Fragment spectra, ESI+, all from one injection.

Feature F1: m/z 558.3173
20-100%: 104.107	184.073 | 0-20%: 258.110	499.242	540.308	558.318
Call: A weak lead: LPC 20:5;O, C28H48NO8P, [M+H]+. Confidence 0.66. tR 8.4 min.
Annotated peaks: 558.318: C28H49NO8P+ precursor; 540.308: C28H47NO7P+ (loss of H2O); 184.073: C5H15NO4P+; 104.107: C5H14NO+

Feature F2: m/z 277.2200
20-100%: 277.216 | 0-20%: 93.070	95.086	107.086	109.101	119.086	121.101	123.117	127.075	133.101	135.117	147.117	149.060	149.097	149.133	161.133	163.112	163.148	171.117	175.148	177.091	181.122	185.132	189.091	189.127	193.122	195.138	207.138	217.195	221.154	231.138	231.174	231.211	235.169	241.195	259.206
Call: Formula: undetermined. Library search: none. tR 8.3 min.

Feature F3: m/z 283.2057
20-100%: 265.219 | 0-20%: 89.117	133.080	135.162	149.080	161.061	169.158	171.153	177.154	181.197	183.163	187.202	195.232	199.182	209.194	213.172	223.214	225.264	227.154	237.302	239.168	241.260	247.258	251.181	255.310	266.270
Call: Best ion formula, uncertain: C20H27O+. This scan alone may not settle the call. Much of the strong signal is not assigned to this ion. tR 8.3 min.

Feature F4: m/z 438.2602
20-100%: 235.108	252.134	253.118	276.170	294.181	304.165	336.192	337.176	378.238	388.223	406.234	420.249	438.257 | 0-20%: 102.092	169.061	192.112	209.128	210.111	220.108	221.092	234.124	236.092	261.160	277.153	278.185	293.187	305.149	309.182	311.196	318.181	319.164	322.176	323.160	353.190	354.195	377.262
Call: C22H36N3O6+; most likely C22H35N3O6 as [M+H]+. No structure assigned. Confidence 0.88. tR 8.3 min.
Annotated peaks: 438.257: C22H36N3O6+ precursor; 420.249: C22H34N3O5+ (loss of H2O); 406.234: C21H32N3O5+ (loss of CH4O); 388.223: C21H30N3O4+ (loss of CH6O2); 378.238: C20H32N3O4+ (loss of C2H4O2); 354.195: C21H26N2O3+•; 337.176: C17H25N2O5+; 336.192: C17H26N3O4+; 323.160: C16H23N2O5+; 322.176: C16H24N3O4+; 319.164: C17H23N2O4+; 318.181: C17H24N3O3+; 311.196: C16H27N2O4+; 309.182: C16H25N2O4+; 305.149: C16H21N2O4+; 304.165: C16H22N3O3+; 294.181: C15H24N3O3+; 293.187: C16H25N2O3+; 278.185: C15H24N3O2+; 277.153: C15H21N2O3+; 276.170: C15H22N3O2+; 261.160: C15H21N2O2+; 253.118: C12H17N2O4+; 252.134: C12H18N3O3+; 236.092: C12H14NO4+; 235.108: C12H15N2O3+; 234.124: C12H16N3O2+; 221.092: C11H13N2O3+; 220.108: C11H14N3O2+; 210.111: C11H16NO3+; 209.128: C11H17N2O2+; 192.112: C10H14N3O+; 169.061: C7H9N2O3+; 102.092: C5H12NO+

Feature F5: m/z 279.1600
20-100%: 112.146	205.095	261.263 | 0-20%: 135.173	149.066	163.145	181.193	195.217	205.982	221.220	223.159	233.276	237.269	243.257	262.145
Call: Best ion formula, uncertain: C16H23O4+. This scan alone may not settle the call. Much of the strong signal is not assigned to this ion. tR 8.0 min.

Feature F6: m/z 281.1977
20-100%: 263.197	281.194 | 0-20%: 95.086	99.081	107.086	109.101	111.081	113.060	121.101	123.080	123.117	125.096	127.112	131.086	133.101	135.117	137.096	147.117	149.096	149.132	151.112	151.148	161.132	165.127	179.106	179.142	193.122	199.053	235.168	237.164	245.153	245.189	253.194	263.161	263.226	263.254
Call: Fragments with one fitting formula: 161.132 C12H17+, 151.148 C11H19+, 149.132 C11H17+, 147.117 C11H15+, 135.117 C10H15+, 133.101 C10H13+, 131.086 C10H11+, 123.117 C9H15+, 121.101 C9H13+, 109.101 C8H13+, 107.086 C8H11+, 95.086 C7H11+. Formula: undetermined. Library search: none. tR 8.2 min.

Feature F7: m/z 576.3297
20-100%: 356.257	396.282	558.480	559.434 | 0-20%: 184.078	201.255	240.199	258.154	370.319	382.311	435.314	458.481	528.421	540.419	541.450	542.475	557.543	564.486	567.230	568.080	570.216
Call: The ion is C28H51NO9P+. This scan alone may not settle the call. Much of the strong signal is not assigned to this ion. tR 8.3 min.

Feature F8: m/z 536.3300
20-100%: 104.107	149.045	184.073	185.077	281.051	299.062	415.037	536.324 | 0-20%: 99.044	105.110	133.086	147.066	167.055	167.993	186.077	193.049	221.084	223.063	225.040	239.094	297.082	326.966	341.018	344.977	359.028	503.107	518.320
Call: Mass differences fit H2O to 518.320. Fragments with one fitting formula: 104.107 C5H14NO+. Often a marker: 104.107 (choline); isomers are possible. Formula: undetermined. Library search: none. tR 8.3 min.

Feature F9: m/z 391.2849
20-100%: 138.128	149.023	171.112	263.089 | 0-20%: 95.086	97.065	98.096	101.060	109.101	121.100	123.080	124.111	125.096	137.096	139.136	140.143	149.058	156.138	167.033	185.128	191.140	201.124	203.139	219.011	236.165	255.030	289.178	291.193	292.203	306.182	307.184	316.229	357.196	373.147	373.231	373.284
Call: Best ion formula, uncertain: C24H39O4+. tR 8.1 min.

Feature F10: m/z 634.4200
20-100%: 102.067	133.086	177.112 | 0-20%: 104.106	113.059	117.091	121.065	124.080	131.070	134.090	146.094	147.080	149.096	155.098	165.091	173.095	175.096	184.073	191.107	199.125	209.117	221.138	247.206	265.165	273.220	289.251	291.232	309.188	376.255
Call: Candidate ion formulas, none certain: C36H61NO6P+ (96% of fragment height). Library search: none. tR 8.6 min.

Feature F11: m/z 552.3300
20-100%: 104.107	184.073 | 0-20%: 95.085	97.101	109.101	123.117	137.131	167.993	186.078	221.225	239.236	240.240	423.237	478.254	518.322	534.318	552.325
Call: A weak lead: LPC 18:2;O2, C26H50NO9P, [M+H]+. Confidence 0.71. tR 7.9 min.
Annotated peaks: 552.325: C26H51NO9P+ precursor; 534.318: C26H49NO8P+ (loss of H2O); 478.254: C22H41NO8P+ (loss of C4H10O); 239.236: C16H31O+; 184.073: C5H15NO4P+; 123.117: C9H15+; 109.101: C8H13+; 104.107: C5H14NO+; 97.101: C7H13+; 95.085: C7H11+

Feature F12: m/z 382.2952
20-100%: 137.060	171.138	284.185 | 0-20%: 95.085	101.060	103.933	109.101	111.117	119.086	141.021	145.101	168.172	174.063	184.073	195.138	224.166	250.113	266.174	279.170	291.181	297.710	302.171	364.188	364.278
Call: Best ion formula, uncertain: C22H40NO4+. Confidence 0.74. tR 8.0 min.
Annotated peaks: 284.185: C15H26NO4+ (loss of C7H14); 266.174: C15H24NO3+; 224.166: C13H22NO2+; 195.138: C12H19O2+; 171.138: C10H19O2+; 145.101: C11H13+; 137.060: C8H9O2+; 119.086: C9H11+; 111.117: C8H15+; 109.101: C8H13+; 101.060: C5H9O2+; 95.085: C7H11+

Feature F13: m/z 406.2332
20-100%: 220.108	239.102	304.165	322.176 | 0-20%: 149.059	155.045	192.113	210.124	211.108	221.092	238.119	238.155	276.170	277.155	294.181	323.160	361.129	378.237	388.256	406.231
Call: Candidate ion formulas, none certain: C21H32N3O5+ (93% of fragment height). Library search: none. tR 7.8 min.

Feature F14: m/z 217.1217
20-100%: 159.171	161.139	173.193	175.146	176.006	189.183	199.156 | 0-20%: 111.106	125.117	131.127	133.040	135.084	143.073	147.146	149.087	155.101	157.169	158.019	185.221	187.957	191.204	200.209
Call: The ion is C14H17O2+. This scan alone may not settle the call. Much of the strong signal is not assigned to this ion. tR 7.9 min.

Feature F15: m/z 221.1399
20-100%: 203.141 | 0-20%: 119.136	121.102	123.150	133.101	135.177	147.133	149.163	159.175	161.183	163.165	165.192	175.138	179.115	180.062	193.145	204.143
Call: Formula: undetermined. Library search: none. tR 8.2 min.

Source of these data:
Organism: Mus musculus; MERS coronavirus
Mass spectrometer: LTQ Orbitrap Velos
Material: lung
Dose: 5x10^6 pfu
Time: day 4
Method: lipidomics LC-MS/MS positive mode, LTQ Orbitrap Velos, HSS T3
Strain: C57BL/6J-hDPP4
Treatment: icMERS-CoV MA1 infection, 5x10^6 pfu
Project: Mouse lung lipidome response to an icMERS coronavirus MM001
